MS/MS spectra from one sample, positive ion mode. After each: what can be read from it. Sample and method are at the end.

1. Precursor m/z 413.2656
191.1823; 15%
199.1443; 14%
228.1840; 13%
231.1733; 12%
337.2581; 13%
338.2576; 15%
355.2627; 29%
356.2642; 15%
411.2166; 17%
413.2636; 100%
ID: Best ion formula, uncertain: C24H38NaO4+. Retention 7.8 min.

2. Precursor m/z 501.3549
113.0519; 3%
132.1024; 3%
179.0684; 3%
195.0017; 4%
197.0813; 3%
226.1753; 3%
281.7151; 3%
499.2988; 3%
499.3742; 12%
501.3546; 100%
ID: By mass alone: 132.1024 C6H14NO2+. Formula: undetermined. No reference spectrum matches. Retention 9.5 min.

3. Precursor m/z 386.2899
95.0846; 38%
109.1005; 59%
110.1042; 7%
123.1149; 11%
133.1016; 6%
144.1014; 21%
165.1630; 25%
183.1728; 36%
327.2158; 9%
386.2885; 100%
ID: Likely formula C21H39NO5 ([M+H]+, ion C21H40NO5+). (p = 0.82). Retention 7.3 min.
Annotated peaks: 95.0846 C7H11+ | 109.1005 C8H13+ | 133.1016 C10H13+ | 144.1014 C7H14NO2+ | 165.1630 C12H21+ | 183.1728 C12H23O+ | 327.2158 C18H31O5+ (C3H9N lost) | 386.2885 C21H40NO5+ precursor

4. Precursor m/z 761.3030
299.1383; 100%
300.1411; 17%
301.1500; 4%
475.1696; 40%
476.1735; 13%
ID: Tentatively Bilirubin glucuronide, C=CC1=C(C)C(=Cc2[nH]c(Cc3[nH]c(C=C4NC(=O)C(C)=C4C=C)c(C)c3CCC(=O)O)c(CCC(=O)OC3OC(C(=O)O)C(O)C(O)C3O)c2C)NC1=O or a related isomer (C39H44N4O12, [M+H]+). Class: Tetrapyrroles and derivatives. (p = 0.53). Retention 7.6 min.
Annotated peaks: 299.1383 C17H19N2O3+ | 475.1696 C23H27N2O9+
Candidates for C39H44N4O12 [M+H]+, with the chance of each: 23% Bilirubin glucuronide, C=CC1=C(C)C(=Cc2[nH]c(Cc3[nH]c(C=C4NC(=O)C(C)=C4C=C)c(C)c3CCC(=O)O)c(CCC(=O)OC3OC(C(=O)O)C(O)C(O)C3O)c2C)NC1=O | 21% mono(glucosyluronic acid)bilirubin, C=CC1=C(C)C(=Cc2[nH]c(Cc3[nH]c(C=C4NC(=O)C(C)=C4C=C)c(C)c3CCC(=O)OC3OC(C(=O)O)C(O)C(O)C3O)c(CCC(=O)O)c2C)NC1=O | 3% C=CC1=C(C)C(=Cc2[nH]c(Cc3[nH]c(C=C4NC(=O)C(C)=C4C=C)c(C)c3CCC(=O)O)c(CCC(=O)OC3C(O)C(O)OC(C(=O)O)C3O)c2C)NC1=O | 3% C=CC1=C(C)C(=Cc2[nH]c(Cc3[nH]c(C=C4NC(=O)C(C)=C4C=C)c(C)c3CCC(=O)O)c(CCC(=O)OC3C(O)OC(C(=O)O)C(O)C3O)c2C)NC1=O | 50% other

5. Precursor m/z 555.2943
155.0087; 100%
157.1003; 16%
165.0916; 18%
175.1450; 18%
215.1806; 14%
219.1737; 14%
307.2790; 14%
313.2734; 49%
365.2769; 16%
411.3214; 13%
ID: Best ion formula, uncertain: C25H48O11P+. This scan alone may not settle the call. Retention 8.9 min.

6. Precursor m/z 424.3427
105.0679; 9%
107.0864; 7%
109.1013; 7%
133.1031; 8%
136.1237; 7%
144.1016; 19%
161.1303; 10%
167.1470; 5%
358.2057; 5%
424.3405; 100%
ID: Best ion formula, uncertain: C25H46NO4+. This scan alone may not settle the call. Retention 9.2 min.

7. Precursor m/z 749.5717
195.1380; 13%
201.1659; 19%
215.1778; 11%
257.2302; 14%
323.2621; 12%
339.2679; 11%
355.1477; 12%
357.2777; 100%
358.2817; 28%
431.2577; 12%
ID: Best ion formula, uncertain: C48H77O6+. This scan alone may not settle the call. (p = 0.78). Retention 8.2 min.
Annotated peaks: 195.1380 C12H19O2+ | 215.1778 C16H23+ | 339.2679 C24H35O+ | 357.2777 C24H37O2+

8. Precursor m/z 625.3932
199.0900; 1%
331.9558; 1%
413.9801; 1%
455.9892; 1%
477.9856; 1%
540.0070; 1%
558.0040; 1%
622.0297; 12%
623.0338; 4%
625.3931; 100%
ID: The ion is C32H58NaO10+. Another ion of the same compound would help confirm this. Retention 9.4 min.

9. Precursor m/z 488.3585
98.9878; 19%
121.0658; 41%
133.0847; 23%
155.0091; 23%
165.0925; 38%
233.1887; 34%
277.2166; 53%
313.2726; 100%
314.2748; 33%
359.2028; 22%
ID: Best ion formula, uncertain: C26H50NO7+. This scan alone may not settle the call. Retention 9.5 min.

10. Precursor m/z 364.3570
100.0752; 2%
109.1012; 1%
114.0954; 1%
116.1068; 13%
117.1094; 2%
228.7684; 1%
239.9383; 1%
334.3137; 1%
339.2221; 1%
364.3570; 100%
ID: Best ion formula, uncertain: C24H46NO+. (p = 0.57). Retention 9.6 min.
Annotated peaks: 100.0752 C5H10NO+ | 109.1012 C8H13+ | 116.1068 C6H14NO+ | 364.3570 C24H46NO+ precursor

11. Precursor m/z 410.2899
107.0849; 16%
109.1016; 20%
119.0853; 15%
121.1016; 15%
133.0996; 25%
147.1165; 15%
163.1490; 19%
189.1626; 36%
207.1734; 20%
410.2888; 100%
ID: Best ion formula, uncertain: C23H40NO5+. Retention 7.4 min.

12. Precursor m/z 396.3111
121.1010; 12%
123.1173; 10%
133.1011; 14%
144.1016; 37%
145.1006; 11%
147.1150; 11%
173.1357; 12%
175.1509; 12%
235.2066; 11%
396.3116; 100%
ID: Best ion formula, uncertain: C23H42NO4+. Retention 8.4 min.

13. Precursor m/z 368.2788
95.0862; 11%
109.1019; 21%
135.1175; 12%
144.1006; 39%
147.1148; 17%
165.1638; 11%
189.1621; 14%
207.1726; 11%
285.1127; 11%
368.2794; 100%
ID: The ion is C21H38NO4+. This scan alone may not settle the call. Retention 7.6 min.

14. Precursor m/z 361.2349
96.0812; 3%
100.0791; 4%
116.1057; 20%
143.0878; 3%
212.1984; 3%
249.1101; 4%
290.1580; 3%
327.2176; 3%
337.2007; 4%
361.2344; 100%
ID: By mass alone: 96.0812 C6H10N+. Formula: undetermined. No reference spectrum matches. Retention 9.5 min.

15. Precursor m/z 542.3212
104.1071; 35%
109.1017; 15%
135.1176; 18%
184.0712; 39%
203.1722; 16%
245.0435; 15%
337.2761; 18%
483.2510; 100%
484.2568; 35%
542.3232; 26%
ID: Best ion formula, uncertain: C26H50NNaO7P+. Retention 8.8 min.

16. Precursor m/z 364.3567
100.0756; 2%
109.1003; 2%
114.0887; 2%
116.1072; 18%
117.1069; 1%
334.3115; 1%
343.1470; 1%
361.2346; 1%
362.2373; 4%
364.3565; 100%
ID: Best ion formula, uncertain: C24H46NO+. (p = 0.55). Retention 9.5 min.
Annotated peaks: 100.0756 C5H10NO+ | 109.1003 C8H13+ | 116.1072 C6H14NO+ | 364.3565 C24H46NO+ precursor

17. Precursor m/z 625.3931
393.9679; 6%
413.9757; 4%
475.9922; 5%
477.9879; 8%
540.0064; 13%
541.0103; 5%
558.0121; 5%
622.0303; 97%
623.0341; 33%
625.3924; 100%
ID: Best ion formula, uncertain: C32H58NaO10+. Another ion of the same compound would help confirm this. Some main peaks are unassigned, so the spectrum may be mixed. Retention 9.5 min.

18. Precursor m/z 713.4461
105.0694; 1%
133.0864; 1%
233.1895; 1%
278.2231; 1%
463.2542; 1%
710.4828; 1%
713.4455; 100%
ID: Likely formula C36H66O12 ([M+Na]+, ion C36H66NaO12+). Another ion of the same compound would help confirm this. (p = 0.80). Retention 9.3 min.
Annotated peaks: 105.0694 C8H9+ | 233.1895 C16H25O+ | 278.2231 C18H30O2+• | 463.2542 C22H39O10+ | 713.4455 C36H66NaO12+ precursor

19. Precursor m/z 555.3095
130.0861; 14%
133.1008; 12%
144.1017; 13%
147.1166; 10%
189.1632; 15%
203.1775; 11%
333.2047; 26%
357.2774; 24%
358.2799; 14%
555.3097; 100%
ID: By mass alone: 147.1166 C11H15+, 144.1017 C7H14NO2+, 133.1008 C10H13+, 130.0861 C6H12NO2+. Formula: undetermined. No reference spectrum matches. Retention 7.2 min.

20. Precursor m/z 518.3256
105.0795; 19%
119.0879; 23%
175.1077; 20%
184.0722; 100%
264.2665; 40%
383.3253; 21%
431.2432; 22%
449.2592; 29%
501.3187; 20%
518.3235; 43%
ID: The ion is C26H49NO7P+. This scan alone may not settle the call. Retention 8.4 min.

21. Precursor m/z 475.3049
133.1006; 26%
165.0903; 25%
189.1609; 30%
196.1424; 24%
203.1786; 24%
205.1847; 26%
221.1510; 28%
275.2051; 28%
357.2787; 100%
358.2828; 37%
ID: Best ion formula, uncertain: C28H43O6+. Some main peaks are unassigned, so the spectrum may be mixed. Retention 7.5 min.

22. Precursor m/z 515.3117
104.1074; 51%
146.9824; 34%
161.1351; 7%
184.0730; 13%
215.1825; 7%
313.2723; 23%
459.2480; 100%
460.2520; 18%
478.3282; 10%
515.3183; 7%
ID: Mass differences fit C4H8 to 459.2480. By mass alone: 104.1074 C5H14NO+. Formula: undetermined. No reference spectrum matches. Retention 9.2 min.

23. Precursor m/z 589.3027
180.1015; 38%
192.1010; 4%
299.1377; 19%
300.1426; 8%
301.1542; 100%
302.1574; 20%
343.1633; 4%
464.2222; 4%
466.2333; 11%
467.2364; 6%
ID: Likely formula C33H40N4O6 ([M+H]+, ion C33H41N4O6+). Class: Tetrapyrroles and derivatives. (p = 0.93). Retention 9.7 min.
Annotated peaks: 180.1015 C10H14NO2+ | 299.1377 C17H19N2O3+ | 301.1542 C17H21N2O3+ | 343.1633 C19H23N2O4+ | 464.2222 C31H30NO3+
Candidates for C33H40N4O6 [M+H]+, with the chance of each: 30% C=CC1=C(C)C(Cc2[nH]c(Cc3[nH]c(CC4NC(=O)C(C)=C4C=C)c(C)c3CCC(=O)O)c(CCC(=O)O)c2C)NC1=O | 3% C=CC1=C(C)C(Cc2[nH]c(Cc3[nH]c(CC4NC(=O)C(C=C)=C4C)c(C)c3CCC(=O)O)c(CCC(=O)O)c2C)NC1=O (in silico) | 67% other

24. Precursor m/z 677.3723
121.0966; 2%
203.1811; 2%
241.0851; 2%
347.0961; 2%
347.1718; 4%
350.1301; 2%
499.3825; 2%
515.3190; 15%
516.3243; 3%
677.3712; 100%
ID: Mass differences fit C6H10O5 to 515.3190. By mass alone: 121.0966 C4H13N2O2+. Formula: undetermined. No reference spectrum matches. Retention 9.0 min.

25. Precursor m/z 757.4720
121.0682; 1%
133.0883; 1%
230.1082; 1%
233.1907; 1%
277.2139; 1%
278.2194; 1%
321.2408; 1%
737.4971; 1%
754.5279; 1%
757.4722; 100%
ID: The ion is C38H70NaO13+. Another ion of the same compound would help confirm this. Retention 9.3 min.

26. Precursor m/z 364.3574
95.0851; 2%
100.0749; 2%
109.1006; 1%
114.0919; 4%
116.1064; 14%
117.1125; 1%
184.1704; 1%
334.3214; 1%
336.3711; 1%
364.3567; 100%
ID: Best ion formula, uncertain: C24H46NO+. (p = 0.61). Retention 9.6 min.
Annotated peaks: 95.0851 C7H11+ | 100.0749 C5H10NO+ | 109.1006 C8H13+ | 114.0919 C6H12NO+ | 116.1064 C6H14NO+ | 364.3567 C24H46NO+ precursor

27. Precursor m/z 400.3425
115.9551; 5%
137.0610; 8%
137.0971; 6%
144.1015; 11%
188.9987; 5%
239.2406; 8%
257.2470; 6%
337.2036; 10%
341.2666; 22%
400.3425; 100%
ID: The ion is C23H46NO4+. Retention 9.6 min.

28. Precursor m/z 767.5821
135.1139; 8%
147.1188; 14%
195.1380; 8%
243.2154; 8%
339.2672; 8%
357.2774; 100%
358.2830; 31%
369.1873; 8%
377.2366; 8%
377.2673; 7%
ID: Likely formula C48H78O7 ([M+H]+, ion C48H79O7+). Class: Steroids and steroid derivatives. (p = 0.74). Retention 8.3 min.
Annotated peaks: 195.1380 C12H19O2+ | 339.2672 C24H35O+ | 357.2774 C24H37O2+ | 369.1873 C19H29O7+ | 377.2673 C23H37O4+

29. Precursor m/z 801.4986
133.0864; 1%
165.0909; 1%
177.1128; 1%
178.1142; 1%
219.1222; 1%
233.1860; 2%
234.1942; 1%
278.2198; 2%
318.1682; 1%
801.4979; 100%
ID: Best ion formula, uncertain: C40H74NaO14+. Another ion of the same compound would help confirm this. Retention 9.3 min.

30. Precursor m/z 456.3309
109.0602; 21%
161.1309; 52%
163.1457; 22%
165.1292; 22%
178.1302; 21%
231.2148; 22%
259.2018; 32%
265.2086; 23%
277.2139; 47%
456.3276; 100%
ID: Best ion formula, uncertain: C25H46NO6+. This scan alone may not settle the call. Retention 7.5 min.

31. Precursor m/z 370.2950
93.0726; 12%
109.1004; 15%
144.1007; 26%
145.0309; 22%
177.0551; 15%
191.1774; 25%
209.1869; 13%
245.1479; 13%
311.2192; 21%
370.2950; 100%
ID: Best ion formula, uncertain: C21H40NO4+. Retention 8.1 min.

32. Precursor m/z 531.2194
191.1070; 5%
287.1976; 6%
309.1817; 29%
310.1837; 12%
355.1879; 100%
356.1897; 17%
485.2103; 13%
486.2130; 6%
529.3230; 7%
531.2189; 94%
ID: Likely formula C26H36O10 ([M+Na]+, ion C26H36NaO10+). (p = 0.84). Retention 7.5 min.
Annotated peaks: 191.1070 C12H15O2+ | 485.2103 C25H34NaO8+ (CH2O2 lost) | 531.2189 C26H36NaO10+ precursor

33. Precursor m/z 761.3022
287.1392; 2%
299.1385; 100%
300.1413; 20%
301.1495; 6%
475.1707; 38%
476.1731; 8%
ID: Tentatively Bilirubin glucuronide, C=CC1=C(C)C(=Cc2[nH]c(Cc3[nH]c(C=C4NC(=O)C(C)=C4C=C)c(C)c3CCC(=O)O)c(CCC(=O)OC3OC(C(=O)O)C(O)C(O)C3O)c2C)NC1=O or a related isomer (C39H44N4O12, [M+H]+). Class: Tetrapyrroles and derivatives. (p = 0.53). Retention 7.6 min.
Annotated peaks: 299.1385 C17H19N2O3+
Candidates for C39H44N4O12 [M+H]+, with the chance of each: 23% Bilirubin glucuronide, C=CC1=C(C)C(=Cc2[nH]c(Cc3[nH]c(C=C4NC(=O)C(C)=C4C=C)c(C)c3CCC(=O)O)c(CCC(=O)OC3OC(C(=O)O)C(O)C(O)C3O)c2C)NC1=O | 21% mono(glucosyluronic acid)bilirubin, C=CC1=C(C)C(=Cc2[nH]c(Cc3[nH]c(C=C4NC(=O)C(C)=C4C=C)c(C)c3CCC(=O)OC3OC(C(=O)O)C(O)C(O)C3O)c(CCC(=O)O)c2C)NC1=O | 3% C=CC1=C(C)C(=Cc2[nH]c(Cc3[nH]c(C=C4NC(=O)C(C)=C4C=C)c(C)c3CCC(=O)O)c(CCC(=O)OC3C(O)C(O)OC(C(=O)O)C3O)c2C)NC1=O | 3% C=CC1=C(C)C(=Cc2[nH]c(Cc3[nH]c(C=C4NC(=O)C(C)=C4C=C)c(C)c3CCC(=O)O)c(CCC(=O)OC3C(O)OC(C(=O)O)C(O)C3O)c2C)NC1=O | 50% other

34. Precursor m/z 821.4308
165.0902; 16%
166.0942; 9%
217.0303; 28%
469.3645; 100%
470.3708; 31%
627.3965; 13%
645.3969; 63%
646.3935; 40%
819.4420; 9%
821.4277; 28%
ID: Best ion formula, uncertain: C41H66NaO15+. This scan alone may not settle the call. (p = 0.77). Retention 8.8 min.
Annotated peaks: 165.0902 C10H13O2+ | 217.0303 C6H10NaO7+ | 646.3935 C33H58O12+• | 821.4277 C41H66NaO15+ precursor

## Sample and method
The study covers: Homo sapiens, Rattus norvegicus
Acquired on: maXis
Preparation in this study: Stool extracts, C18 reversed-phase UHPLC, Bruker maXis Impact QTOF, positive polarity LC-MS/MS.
Material: stool
Method: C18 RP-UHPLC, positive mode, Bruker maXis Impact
Title: Global Stool Dataset - C18-LC-MS/MS Positive polarity
Tags: Stool
